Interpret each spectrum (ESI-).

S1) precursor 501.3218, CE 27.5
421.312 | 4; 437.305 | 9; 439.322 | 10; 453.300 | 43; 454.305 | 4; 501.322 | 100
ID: The ion is C30H45O6-.

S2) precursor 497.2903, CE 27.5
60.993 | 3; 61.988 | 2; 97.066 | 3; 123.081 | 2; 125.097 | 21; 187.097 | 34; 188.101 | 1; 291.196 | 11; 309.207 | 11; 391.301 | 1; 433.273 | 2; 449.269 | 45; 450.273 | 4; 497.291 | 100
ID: Ion formula probably C30H41O6-. Estimated probability 0.59.
Annotated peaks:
  m/z 60.993 CHO3-
  m/z 97.066 C6H9O-
  m/z 123.081 C8H11O-
  m/z 125.097 C8H13O-
  m/z 187.097 C9H15O4-
  m/z 309.207 C18H29O4-
  m/z 497.291 C30H41O6- (precursor)

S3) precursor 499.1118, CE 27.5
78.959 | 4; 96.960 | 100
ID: Candidate ion formulas, none certain: C18H27O14S- (88% of fragment height).

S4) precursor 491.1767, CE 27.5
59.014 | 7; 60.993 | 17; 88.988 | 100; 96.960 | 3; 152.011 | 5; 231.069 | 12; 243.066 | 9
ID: Ion formula probably C21H31O13-. Estimated probability 0.77.
Annotated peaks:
  m/z 59.014 C2H3O2-
  m/z 60.993 CHO3-
  m/z 88.988 C2HO4-
  m/z 243.066 C14H11O4-

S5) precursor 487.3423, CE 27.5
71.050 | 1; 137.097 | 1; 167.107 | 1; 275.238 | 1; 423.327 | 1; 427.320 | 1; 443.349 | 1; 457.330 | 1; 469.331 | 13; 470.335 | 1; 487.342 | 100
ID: The ion is C30H47O5-.

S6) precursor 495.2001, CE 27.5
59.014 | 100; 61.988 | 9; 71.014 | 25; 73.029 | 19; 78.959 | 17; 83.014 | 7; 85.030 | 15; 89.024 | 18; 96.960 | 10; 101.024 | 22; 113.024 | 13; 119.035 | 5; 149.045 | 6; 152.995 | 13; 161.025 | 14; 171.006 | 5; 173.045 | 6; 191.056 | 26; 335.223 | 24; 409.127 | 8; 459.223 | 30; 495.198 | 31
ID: Low-mass fragments fit 113.024 C5H5O3-, 101.024 C4H5O3-, 89.024 C3H5O3-, 85.030 C4H5O2-, 83.014 C4H3O2-, 73.029 C3H5O2-, 71.014 C3H3O2-, 59.014 C2H3O2-. Possible markers: 89.024 (lactate).

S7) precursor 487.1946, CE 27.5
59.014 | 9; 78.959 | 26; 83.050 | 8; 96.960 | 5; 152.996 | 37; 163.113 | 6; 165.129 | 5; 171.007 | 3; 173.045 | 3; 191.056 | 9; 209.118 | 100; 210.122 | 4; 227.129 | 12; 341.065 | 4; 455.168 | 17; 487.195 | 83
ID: Ion formula probably C19H36O12P-. Estimated probability 0.63.
Annotated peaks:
  m/z 59.014 C2H3O2-
  m/z 78.959 O3P-
  m/z 83.050 C5H7O-
  m/z 152.996 C3H6O5P-
  m/z 163.113 C11H15O-
  m/z 165.129 C11H17O-
  m/z 191.056 C7H11O6-
  m/z 209.118 C12H17O3-
  m/z 227.129 C12H19O4-
  m/z 341.065 C11H18O10P-
  m/z 455.168 C18H32O11P-
  m/z 487.195 C19H36O12P- (precursor)

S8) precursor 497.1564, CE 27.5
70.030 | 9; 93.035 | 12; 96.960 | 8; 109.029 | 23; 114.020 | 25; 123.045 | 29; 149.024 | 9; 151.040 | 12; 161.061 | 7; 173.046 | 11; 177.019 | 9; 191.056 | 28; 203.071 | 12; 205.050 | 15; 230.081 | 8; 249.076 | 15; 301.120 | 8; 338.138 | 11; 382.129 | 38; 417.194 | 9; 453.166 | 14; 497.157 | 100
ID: Precursor loses CO2 to 453.166. Candidate ion formulas, none certain: C25H25N2O9- (83% of fragment height). Top candidate: [M-H]- of C25H26N2O9. Assuming C25H25N2O9-: main product ions: 453.166 C24H25N2O7-, 382.129 C21H20NO6-, 301.120 C16H17N2O4-, 249.076 C13H13O5-, 205.050 C11H9O4-, 203.071 C12H11O3-, 191.056 C7H11O6-, 177.019 C9H5O4-, 173.046 C7H9O5-, 161.061 C10H9O2-, 151.040 C8H7O3-, 149.024 C8H5O3-, 123.045 C7H7O2-, 114.020 C4H4NO3-, 109.029 C6H5O2-, 93.035 C6H5O-, 70.030 C3H4NO-.

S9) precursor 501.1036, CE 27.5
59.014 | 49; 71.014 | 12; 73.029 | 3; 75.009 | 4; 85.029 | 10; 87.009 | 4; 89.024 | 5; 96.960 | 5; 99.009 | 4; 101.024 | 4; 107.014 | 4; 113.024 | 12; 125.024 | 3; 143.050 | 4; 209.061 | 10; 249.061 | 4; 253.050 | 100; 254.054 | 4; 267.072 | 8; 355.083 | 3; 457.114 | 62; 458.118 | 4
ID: Tentatively O=C(O)CC(=O)OCC1OC(Oc2cc(O)c3c(=O)cc(-c4ccccc4)oc3c2)C(O)C(O)C1O or a related isomer (C24H22O12, [M-H]-). Estimated probability 0.52.
Annotated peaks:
  m/z 59.014 C2H3O2-
  m/z 71.014 C3H3O2-
  m/z 75.009 C2H3O3-
  m/z 85.029 C4H5O2-
  m/z 89.024 C3H5O3-
  m/z 113.024 C5H5O3-
  m/z 209.061 C14H9O2-
  m/z 253.050 C15H9O4-
  m/z 457.114 C23H21O10-
Possible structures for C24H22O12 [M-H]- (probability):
  O=C(O)CC(=O)OCC1OC(Oc2cc(O)c3c(=O)cc(-c4ccccc4)oc3c2)C(O)C(O)C1O (35%)
  other (65%)

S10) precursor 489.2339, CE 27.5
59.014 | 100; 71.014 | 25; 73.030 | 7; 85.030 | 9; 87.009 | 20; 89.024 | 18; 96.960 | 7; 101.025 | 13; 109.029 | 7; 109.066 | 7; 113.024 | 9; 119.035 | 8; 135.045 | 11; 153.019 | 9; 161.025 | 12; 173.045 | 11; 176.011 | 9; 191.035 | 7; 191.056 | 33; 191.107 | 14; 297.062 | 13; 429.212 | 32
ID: Likely formula C21H34O9 ([M+CH3COO]-, ion C23H37O11-). Estimated probability 0.84.
Annotated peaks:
  m/z 59.014 C2H3O2-
  m/z 71.014 C3H3O2-
  m/z 73.030 C3H5O2-
  m/z 85.030 C4H5O2-
  m/z 87.009 C3H3O3-
  m/z 89.024 C3H5O3-
  m/z 101.025 C4H5O3-
  m/z 109.029 C6H5O2-
  m/z 109.066 C7H9O-
  m/z 113.024 C5H5O3-
  m/z 119.035 C4H7O4-
  m/z 135.045 C8H7O2-
  m/z 153.019 C7H5O4-
  m/z 161.025 C9H5O3-
  m/z 173.045 C7H9O5-
  m/z 191.035 C10H7O4-
  m/z 191.056 C7H11O6-
  m/z 191.107 C12H15O2-
Possible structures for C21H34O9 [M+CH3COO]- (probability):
  CC1=C2CC(O)(C(C)(C)O)C(OC3OC(CO)C(O)C(O)C3O)CC(C)C2CC1=O (35%)
  other (65%)

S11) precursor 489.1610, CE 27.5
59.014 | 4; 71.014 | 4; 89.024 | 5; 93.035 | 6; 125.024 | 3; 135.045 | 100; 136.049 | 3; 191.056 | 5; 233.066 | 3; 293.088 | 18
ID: Likely formula C20H28O11 ([M+HCOO]-, ion C21H29O13-). Class: Organooxygen compounds. Estimated probability 0.77.
Annotated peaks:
  m/z 59.014 C2H3O2-
  m/z 89.024 C3H5O3-
  m/z 93.035 C6H5O-
  m/z 135.045 C8H7O2-
  m/z 191.056 C7H11O6-
  m/z 293.088 C11H17O9-

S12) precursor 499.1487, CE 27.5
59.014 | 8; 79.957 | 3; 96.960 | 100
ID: Low-mass fragments fit 59.014 C2H3O2-. Candidate ion formulas, none certain: C19H31O13S- (88% of fragment height).

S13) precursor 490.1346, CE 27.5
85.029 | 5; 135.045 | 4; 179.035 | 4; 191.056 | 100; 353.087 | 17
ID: Unassigned.

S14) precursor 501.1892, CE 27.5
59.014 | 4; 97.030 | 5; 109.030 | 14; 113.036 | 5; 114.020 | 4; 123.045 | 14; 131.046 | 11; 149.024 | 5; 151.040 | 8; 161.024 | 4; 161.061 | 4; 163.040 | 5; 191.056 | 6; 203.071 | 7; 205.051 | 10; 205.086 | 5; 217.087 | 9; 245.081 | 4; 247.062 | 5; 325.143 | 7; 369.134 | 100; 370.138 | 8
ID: Low-mass fragments fit 151.040 C8H7O3-, 149.024 C8H5O3-, 123.045 C7H7O2-, 113.036 C4H5N2O2-, 109.030 C6H5O2-, 97.030 C5H5O2-.

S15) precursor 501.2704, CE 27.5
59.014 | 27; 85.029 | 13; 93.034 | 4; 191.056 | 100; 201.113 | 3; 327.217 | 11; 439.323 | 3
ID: Ion formula probably C25H41O10-. Estimated probability 0.51.
Annotated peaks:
  m/z 59.014 C2H3O2-
  m/z 85.029 C4H5O2-
  m/z 191.056 C7H11O6-
  m/z 327.217 C18H31O5-

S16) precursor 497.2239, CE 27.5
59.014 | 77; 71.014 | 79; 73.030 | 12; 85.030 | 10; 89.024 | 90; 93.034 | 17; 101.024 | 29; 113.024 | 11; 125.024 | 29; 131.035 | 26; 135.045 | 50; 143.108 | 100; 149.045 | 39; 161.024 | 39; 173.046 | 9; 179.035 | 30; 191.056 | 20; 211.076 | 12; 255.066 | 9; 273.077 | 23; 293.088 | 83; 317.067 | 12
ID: Ion formula probably C21H37O13-. Estimated probability 0.63.
Annotated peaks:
  m/z 59.014 C2H3O2-
  m/z 71.014 C3H3O2-
  m/z 73.030 C3H5O2-
  m/z 85.030 C4H5O2-
  m/z 89.024 C3H5O3-
  m/z 93.034 C6H5O-
  m/z 101.024 C4H5O3-
  m/z 113.024 C5H5O3-
  m/z 125.024 C6H5O3-
  m/z 131.035 C5H7O4-
  m/z 135.045 C8H7O2-
  m/z 143.108 C8H15O2-
  m/z 149.045 C5H9O5-
  m/z 161.024 C9H5O3-
  m/z 173.046 C7H9O5-
  m/z 179.035 C9H7O4-
  m/z 191.056 C7H11O6-
  m/z 211.076 C14H11O2-
  m/z 255.066 C15H11O4-
  m/z 273.077 C15H13O5-
  m/z 293.088 C11H17O9-
Possible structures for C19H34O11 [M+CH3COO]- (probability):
  CCCCCCCC(=O)OC1OC(COC2OCC(O)C(O)C2O)C(O)C(O)C1O (in silico) (11%)
  other (89%)

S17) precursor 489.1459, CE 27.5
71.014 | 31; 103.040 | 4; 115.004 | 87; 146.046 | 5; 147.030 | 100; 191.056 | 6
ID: Ion formula probably C17H29O16-. Estimated probability 0.63.
Annotated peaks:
  m/z 71.014 C3H3O2-
  m/z 103.040 C4H7O3-
  m/z 115.004 C4H3O4-
  m/z 147.030 C5H7O5-
  m/z 191.056 C7H11O6-
Possible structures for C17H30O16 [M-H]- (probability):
  OCC1OC(OC2(COC3(O)OC(CO)C(O)C3O)OC(CO)C(O)C2O)C(O)C(O)C1O (27%)
  OCC1OC(CO)(OCC2(OC3OC(O)C(O)C(O)C3O)OC(CO)C(O)C2O)C(O)C1O (5%)
  other (68%)

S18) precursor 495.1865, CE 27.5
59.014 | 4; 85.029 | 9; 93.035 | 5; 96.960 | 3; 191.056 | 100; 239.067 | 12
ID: Ion formula probably C24H31O11-. Estimated probability 0.61.
Annotated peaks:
  m/z 85.029 C4H5O2-
  m/z 93.035 C6H5O-
  m/z 191.056 C7H11O6-

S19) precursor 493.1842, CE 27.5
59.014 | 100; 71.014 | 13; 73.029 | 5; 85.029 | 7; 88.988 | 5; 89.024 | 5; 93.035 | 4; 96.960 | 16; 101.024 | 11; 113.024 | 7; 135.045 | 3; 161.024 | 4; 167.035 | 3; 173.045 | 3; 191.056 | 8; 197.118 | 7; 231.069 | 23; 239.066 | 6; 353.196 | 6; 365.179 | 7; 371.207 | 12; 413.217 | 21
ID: Ion formula probably C22H34ClO10-. Estimated probability 0.66.
Annotated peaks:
  m/z 59.014 C2H3O2-
  m/z 71.014 C3H3O2-
  m/z 73.029 C3H5O2-
  m/z 85.029 C4H5O2-
  m/z 88.988 C2HO4-
  m/z 89.024 C3H5O3-
  m/z 101.024 C4H5O3-
  m/z 113.024 C5H5O3-
  m/z 161.024 C9H5O3-
  m/z 191.056 C7H11O6-
  m/z 197.118 C11H17O3-
  m/z 371.207 C19H31O7-
Possible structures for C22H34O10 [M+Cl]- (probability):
  CC1=CC(=O)CC(C)(C)C1CCC(C)OC1OC(COC(=O)CC(=O)O)C(O)C(O)C1O (17%)
  other (83%)

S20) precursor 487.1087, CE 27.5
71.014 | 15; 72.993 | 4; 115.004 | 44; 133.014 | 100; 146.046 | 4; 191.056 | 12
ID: Ion formula probably C20H23O14-. Estimated probability 0.51.
Annotated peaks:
  m/z 71.014 C3H3O2-
  m/z 115.004 C4H3O4-
  m/z 133.014 C4H5O5-
  m/z 191.056 C7H11O6-

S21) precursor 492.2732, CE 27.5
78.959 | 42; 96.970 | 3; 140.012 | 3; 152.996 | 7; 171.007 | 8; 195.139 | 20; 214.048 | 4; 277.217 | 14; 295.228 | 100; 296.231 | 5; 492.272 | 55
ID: Tentatively the lipid LPE 18:2;O (C23H44NO8P, [M-H]-). Estimated probability 0.90.
Annotated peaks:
  m/z 78.959 O3P-
  m/z 152.996 C3H6O5P-
  m/z 171.007 C3H8O6P-
  m/z 195.139 C12H19O2-
  m/z 277.217 C18H29O2-
  m/z 295.228 C18H31O3-
  m/z 492.272 C23H43NO8P- (precursor)

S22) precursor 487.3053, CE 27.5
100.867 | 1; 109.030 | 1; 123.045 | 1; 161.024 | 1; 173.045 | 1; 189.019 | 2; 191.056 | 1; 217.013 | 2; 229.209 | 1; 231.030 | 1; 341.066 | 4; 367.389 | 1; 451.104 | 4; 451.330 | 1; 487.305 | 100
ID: Precursor loses HCl to 451.330. Low-mass fragments fit 123.045 C7H7O2-, 109.030 C6H5O2-.

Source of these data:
Study organism: Coffea arabica
MS platform: Q Exactive
Title: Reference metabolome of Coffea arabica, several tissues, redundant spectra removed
